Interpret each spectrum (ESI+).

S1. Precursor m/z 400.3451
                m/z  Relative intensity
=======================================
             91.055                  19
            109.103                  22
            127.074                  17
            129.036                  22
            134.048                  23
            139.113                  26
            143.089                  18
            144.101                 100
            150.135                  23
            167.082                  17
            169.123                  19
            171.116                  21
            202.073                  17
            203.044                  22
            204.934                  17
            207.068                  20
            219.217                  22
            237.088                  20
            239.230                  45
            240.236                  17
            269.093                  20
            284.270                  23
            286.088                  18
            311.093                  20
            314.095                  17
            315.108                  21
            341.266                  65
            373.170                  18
Tentative composition C23H46NO4+. A better scan would help confirm this. Much of the strong signal is not assigned to this ion. Retention 6.4 min.

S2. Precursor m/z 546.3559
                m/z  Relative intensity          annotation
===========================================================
            104.107                  82          C5H14NO+
            105.109                  15
            121.098                  12
            146.982                  49        C2H5NaO4P+
            163.147                  15
            184.071                  14
            185.130                  14
            189.987                  14       C3H6NNaO5P+
            194.999                  13
            208.009                  13
            265.184                  14
            289.150                  14
            325.017                  13
            341.306                  45         C21H41O3+
            342.322                  13
            347.245                  14
            408.139                  14
            410.869                  13
            431.241                  12
            461.261                  33 C21H43NaO7P+ (C5H11N lost)
            461.891                  17
            462.269                  15
            470.208                  14
            487.282                 100 C23H45NaO7P+ (C3H9N lost)
            488.278                  46 C22H44NNaO7P+ (C4H10 lost)
            489.292                  21 C23H47NaO7P+ (C3H7N lost)
            524.376                  14
            546.350                  21 C26H54NNaO7P+ (precursor)
A weak lead: LPC 18:0, C26H54NO7P, [M+Na]+. Confidence 0.69. Retention 6.8 min.

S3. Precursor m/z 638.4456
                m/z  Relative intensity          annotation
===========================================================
            123.084                  12
            184.074                 100
            186.068                   6
            215.015                   6
            220.141                   8
            237.103                   8
            293.071                   9
            312.021                  10
            327.187                   6
            339.225                   8
            343.207                   8
            357.183                   8
            371.231                   9
            373.232                  12        C16H38O7P+
            375.237                   8
            397.232                   8        C18H38O7P+
            451.250                   7        C21H40O8P+
            483.378                   6        C25H56O6P+
            486.889                   7
            488.406                   7
            507.752                   9
            513.265                   8
            565.132                   7
            572.151                   8
            603.389                   7
            605.238                   7
            636.461                   9
            638.445                  13 C32H65NO9P+ (precursor)
A weak lead: PS O-26:0, C32H64NO9P, [M+H]+. A better scan would help confirm this. Confidence 0.53. Retention 6.9 min.

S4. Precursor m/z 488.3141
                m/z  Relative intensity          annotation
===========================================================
            120.962                  20
            145.996                  17       C2H6NNaO3P+
            164.014                  14
            176.991                  49        C3H7NaO5P+
            177.993                   8
            195.001                  10
            197.130                   7
            201.115                  10
            262.178                  10
            270.879                   9
            279.089                   9
            294.326                  10
            364.973                   9
            365.294                   9
            373.231                   8
            375.121                   9
            397.322                   8
            402.157                   9
            413.227                   8
            417.230                   8
            427.250                   9
            427.290                  11
            428.266                  10
            430.244                   9
            445.267                 100 C21H43NaO6P+ (C2H5N lost)
            446.265                  29 C20H42NNaO6P+ (C3H6 lost)
            447.290                  17 C23H44O6P+ (H4NNa lost)
            461.243                   7
Likely the lipid LPE O-18:1 (C23H48NO6P, [M+Na]+). Confidence 0.75. Retention 6.9 min.

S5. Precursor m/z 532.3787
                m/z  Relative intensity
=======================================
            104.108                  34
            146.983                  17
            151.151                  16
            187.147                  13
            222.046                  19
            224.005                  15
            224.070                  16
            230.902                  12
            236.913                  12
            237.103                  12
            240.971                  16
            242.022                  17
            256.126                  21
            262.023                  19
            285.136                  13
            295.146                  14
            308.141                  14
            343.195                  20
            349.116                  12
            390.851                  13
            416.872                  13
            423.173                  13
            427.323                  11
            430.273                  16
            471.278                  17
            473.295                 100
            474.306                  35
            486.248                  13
The ion is C26H56NNaO6P+. A better scan would help confirm this. Retention 7.0 min.

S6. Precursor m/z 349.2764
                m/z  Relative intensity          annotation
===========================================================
             99.079                   7           C6H11O+
            102.059                   4
            105.069                   6             C8H9+
            107.087                   9            C8H11+
            109.101                   4            C8H13+
            111.083                   5
            113.058                   5           C6H9O2+
            123.079                  58           C8H11O+
            124.083                   6
            133.099                   7           C10H13+
            135.083                  13
            135.115                   5           C10H15+
            137.094                  14           C9H13O+
            149.131                   6           C11H17+
            163.113                   4          C11H15O+
            175.144                   5
            179.142                 100          C12H19O+
            180.145                  19
            193.158                   6          C13H21O+
            197.144                   6
            201.092                   5
            266.205                   4
            275.200                   5 C18H27O2+ (C4H10O lost)
            283.154                   4
            289.237                   4
            293.209                  29 C18H29O3+ (C4H8 lost)
            294.216                  12
            349.272                  11 C22H37O3+ (precursor)
Tentative composition C22H37O3+. Confidence 0.58. Retention 7.0 min.
Chance of each structure for C22H36O3 [M+H]+: 12,15-Epoxy-13,14-dimethyleicosa-10,12,14-trienoic acid, CCCCCc1oc(C=CCCCCCCCCC(=O)O)c(C)c1C: 0.10; none of these: 0.90

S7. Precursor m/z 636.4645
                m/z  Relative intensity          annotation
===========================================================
            147.124                   7
            171.114                   9
            172.105                   7
            184.072                 100        C5H15NO4P+
            185.076                   5
            197.080                   7         C10H13O4+
            220.945                   9
            262.930                   6
            271.125                   6
            285.143                   6
            293.167                   8
            306.126                   5
            307.154                   6         C17H23O5+
            309.099                   7
            318.047                   7
            355.218                   6
            356.225                   6
            367.212                   6
            371.258                   8        C17H40O6P+
            392.849                   7
            405.223                   6
            454.766                   5
            454.838                   7
            465.343                   6
            483.864                  11
            497.330                   6
            531.843                   7
            593.249                   6
A weak lead: PC 25:0, C33H66NO8P, [M+H]+. Confidence 0.65. Retention 7.0 min.

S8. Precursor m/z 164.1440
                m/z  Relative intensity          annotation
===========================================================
            120.078                  15
            121.081                   9
            121.839                  11
            122.103                   9
            134.096                  18 C9H12N+ (C2H6 lost)
            135.103                 100
            135.995                  15
            136.116                  17
            146.093                  12
            148.114                  16
            149.118                   5
            151.127                  15
Likely formula C11H17N ([M+H]+, ion C11H18N+). A better scan would help confirm this. Confidence 0.83. Retention 7.2 min.

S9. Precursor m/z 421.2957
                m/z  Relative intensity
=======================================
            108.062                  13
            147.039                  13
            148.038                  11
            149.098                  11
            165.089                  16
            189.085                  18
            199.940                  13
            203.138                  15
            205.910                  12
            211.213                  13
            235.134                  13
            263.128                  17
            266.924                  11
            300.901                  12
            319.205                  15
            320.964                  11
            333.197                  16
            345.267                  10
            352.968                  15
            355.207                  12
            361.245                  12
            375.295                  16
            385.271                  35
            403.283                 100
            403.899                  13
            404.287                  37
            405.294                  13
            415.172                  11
Tentative composition C25H41O5+. Much of the strong signal is not assigned to this ion. Retention 7.3 min.

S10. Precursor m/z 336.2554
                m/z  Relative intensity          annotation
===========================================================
             95.087                  14            C7H11+
            110.103                  16
            152.106                  13          C9H14NO+
            162.915                  14
            164.106                  15         C10H14NO+
            178.053                  11
            211.155                   8
            224.126                 100        C12H18NO3+
            225.129                  14
            262.946                   6
            265.125                   8
            274.890                  13
            293.194                  11
            295.133                  17
            304.116                  13
            311.185                  11
            329.181                  10
Tentative composition C20H34NO3+. Confidence 0.63. Retention 7.7 min.

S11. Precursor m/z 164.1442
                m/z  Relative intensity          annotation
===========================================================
            103.057                  18
            108.078                  18
            120.077                  28
            120.997                  15
            121.087                  17
            122.079                  17
            134.097                  42 C9H12N+ (C2H6 lost)
            134.127                   7
            135.104                 100
            136.104                  11
            147.100                  18
            148.106                  17
            149.119                  16
            150.118                  20
Likely formula C11H17N ([M+H]+, ion C11H18N+). A better scan would help confirm this. Confidence 0.87. Retention 7.8 min.

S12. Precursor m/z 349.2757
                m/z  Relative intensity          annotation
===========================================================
             93.070                   9             C7H9+
            105.071                   7             C8H9+
            107.086                  15            C8H11+
            109.064                   7            C7H9O+
            111.084                   7
            113.058                  13           C6H9O2+
            115.075                   7          C6H11O2+
            119.086                  17            C9H11+
            122.103                   8
            123.079                 100           C8H11O+
            124.083                   9
            133.100                   7           C10H13+
            135.076                  21
            135.114                  13
            137.090                   8
            149.127                  13
            151.107                   8
            163.112                   7          C11H15O+
            175.110                   8          C12H15O+
            177.129                   7          C12H17O+
            179.142                  50          C12H19O+
            189.159                   7
            219.804                   8
            275.202                  10 C18H27O2+ (C4H10O lost)
            279.196                   8 C17H27O3+ (C5H10 lost)
            293.209                  54 C18H29O3+ (C4H8 lost)
            294.216                  20
            307.227                  15 C19H31O3+ (C3H6 lost)
Tentative composition C22H37O3+. Confidence 0.60. Retention 8.0 min.
Chance of each structure for C22H36O3 [M+H]+: 12,15-Epoxy-13,14-dimethyleicosa-10,12,14-trienoic acid, CCCCCc1oc(C=CCCCCCCCCC(=O)O)c(C)c1C: 0.09; CC(=O)OCCC(C)CCC1(C)C(C)CCC2(C)C(C=O)=CCCC21: 0.08; CCCC=Cc1oc(CCCCCCCCCCC(=O)O)c(C)c1C: 0.08; none of these: 0.75

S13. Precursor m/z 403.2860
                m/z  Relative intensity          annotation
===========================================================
            123.086                   5
            123.117                   6            C9H15+
            127.112                   4           C8H15O+
            129.054                   6
            136.116                   5
            149.132                   5
            173.145                   7
            183.102                   5         C10H15O3+
            188.921                   8
            222.153                   5
            233.912                   5
            273.133                   6
            275.200                  10
            296.333                   5
            302.189                   5
            303.270                   4          C21H35O+
            331.260                   5
            332.263                   4
            341.248                   6
            344.158                   5
            347.289                   5 C21H40NaO2+ (C2O2 lost)
            363.291                  18
            365.296                   5
            365.399                   5
            385.269                 100 C23H38NaO3+ (H2O lost)
            386.274                  30
            387.279                   6
            403.282                  12 C23H40NaO4+ (precursor)
Tentative composition C23H40NaO4+. A better scan would help confirm this. Confidence 0.80. Retention 8.0 min.

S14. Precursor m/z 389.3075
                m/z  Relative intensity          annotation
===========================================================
             91.052                   7
            107.089                   8
            109.067                   7            C7H9O+
            109.101                   7            C8H13+
            121.103                   8            C9H13+
            123.042                   7
            123.084                  16
            133.103                   8           C10H13+
            137.094                  14
            147.110                   7
            149.096                   6          C10H13O+
            149.128                   8
            150.128                   7
            159.118                   8           C12H15+
            161.148                   9
            173.133                   8           C13H17+
            175.147                   7           C13H19+
            177.127                  15          C12H17O+
            178.129                   7
            179.143                 100          C12H19O+
            180.145                  15
            186.107                   7
            193.156                  13
            213.161                   7           C16H21+
            238.144                   7
            292.238                   8
            313.215                  10
            333.241                   8 C21H33O3+ (C4H8 lost)
The ion is C25H41O3+. A better scan would help confirm this. Confidence 0.90. Retention 8.3 min.

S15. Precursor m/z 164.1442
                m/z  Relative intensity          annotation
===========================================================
            119.081                  12
            119.993                   8
            120.080                  17 C8H10N+ (C3H8 lost)
            121.083                  13
            121.116                  14
            131.076                  11
            134.096                 100 C9H12N+ (C2H6 lost)
            135.105                  65
            135.175                   6
            136.107                  10
            137.114                  14
            148.107                  11
            149.117                  35
            164.144                  19 C11H18N+ (precursor)
Likely formula C11H17N ([M+H]+, ion C11H18N+). A better scan would help confirm this. Confidence 0.91. Retention 8.3 min.

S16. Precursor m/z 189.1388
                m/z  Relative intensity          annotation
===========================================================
            103.962                  11
            106.902                   9
            107.085                   6 C8H11+ (C4H6N2 lost)
            108.903                   9
            122.096                   6 C8H12N+ (C4H5N lost)
            128.106                  12
            132.074                   5
            133.084                   9
            134.095                 100 C9H12N+ (C3H5N lost)
            135.099                  18
            141.978                   6
            144.077                   8
            145.089                  11
            147.088                   9
            148.108                   9
            149.121                  36
            150.125                   9
            160.110                   8 C11H14N+ (CH3N lost)
            161.119                  12
            165.071                   8
            176.099                   9
            183.949                   4
Tentative composition C12H17N2+. A better scan would help confirm this. Confidence 0.87. Retention 8.4 min.

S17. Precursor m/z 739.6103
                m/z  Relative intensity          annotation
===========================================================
            140.151                   5
            149.132                   6           C11H17+
            158.960                   4
            184.073                   5
            243.946                   4
            252.917                   4
            294.952                   5
            301.903                   6
            305.907                   4
            315.978                   4
            342.312                   5
            376.102                   4
            377.435                   5
            378.290                   5
            379.904                   5
            380.748                   5
            381.298                 100
            382.050                   4
            382.300                  27
            382.346                   7
            383.159                   5
            383.309                  11       C21H44NaO4+
            398.884                   6
            429.280                   5       C21H42NaO7+
            534.073                   5
            535.269                   5
            540.873                   4
            544.471                   5
The ion is C42H84NaO8+. A better scan would help confirm this. Confidence 0.91. Retention 8.5 min.

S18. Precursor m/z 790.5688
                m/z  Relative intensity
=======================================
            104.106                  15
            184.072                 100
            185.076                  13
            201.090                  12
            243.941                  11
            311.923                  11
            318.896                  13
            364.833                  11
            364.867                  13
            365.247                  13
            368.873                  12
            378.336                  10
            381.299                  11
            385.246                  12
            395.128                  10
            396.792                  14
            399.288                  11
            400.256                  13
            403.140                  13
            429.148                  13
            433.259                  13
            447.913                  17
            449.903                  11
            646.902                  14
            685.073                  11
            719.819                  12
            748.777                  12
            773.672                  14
Tentative composition C42H81NO10P+. A better scan would help confirm this. Retention 8.6 min.

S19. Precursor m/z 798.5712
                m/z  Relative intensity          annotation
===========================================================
            109.099                  14
            184.073                 100        C5H15NO4P+
            186.077                  26
            193.155                  11
            200.954                  23
            244.973                  12
            306.924                  14
            333.245                  11
            334.241                  14
            349.202                  16         C20H29O5+
            355.913                  14
            367.255                  13
            378.898                  11
            379.258                  13
            381.327                  10
            388.852                  13
            429.280                  11
            432.842                  11
            433.289                  13
            453.889                  12
            454.881                  13
            473.333                  13
            597.494                  16
            620.414                  12
            635.480                  11        C38H68O5P+
            763.394                  15
            796.590                  10
            798.566                  46 C44H81NO9P+ (precursor)
Tentative composition C44H81NO9P+. A better scan would help confirm this. Confidence 0.71. Retention 8.6 min.

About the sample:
Source: Acropora yongei
Instrument: maXis
Preparation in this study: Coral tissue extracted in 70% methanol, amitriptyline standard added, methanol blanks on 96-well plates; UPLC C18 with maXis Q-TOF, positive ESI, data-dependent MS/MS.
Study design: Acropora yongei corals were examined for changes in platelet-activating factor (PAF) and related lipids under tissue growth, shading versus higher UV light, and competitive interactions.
Sample metadata: extract: 70% methanol; material: coral tissue extract; method: C18 UPLC, positive ESI, maXis Q-TOF
Title: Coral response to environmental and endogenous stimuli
